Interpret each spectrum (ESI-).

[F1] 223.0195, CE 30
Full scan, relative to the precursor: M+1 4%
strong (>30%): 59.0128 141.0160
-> Likely salt cluster ion: C6H9O6Na2-. It comes off at 20.6 min.

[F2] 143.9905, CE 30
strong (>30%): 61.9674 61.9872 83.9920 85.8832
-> Reads as inorganic or metal-containing ion. It comes off at 20.7 min.

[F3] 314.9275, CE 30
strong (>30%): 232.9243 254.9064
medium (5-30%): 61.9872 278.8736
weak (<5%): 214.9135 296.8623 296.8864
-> Reads as inorganic or metal-containing ion. It comes off at 22.5 min.

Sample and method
Sample origin: Mus musculus
Instrument: Thermo Q Exactive HF-X Orbitrap
Material: Liver
Treatment: fasting 18 h
Extract: acetonitrile/methanol/water 4/4/2
Method: HILIC negative mode
Genotype: hepatic Pptc7 knockout
Project: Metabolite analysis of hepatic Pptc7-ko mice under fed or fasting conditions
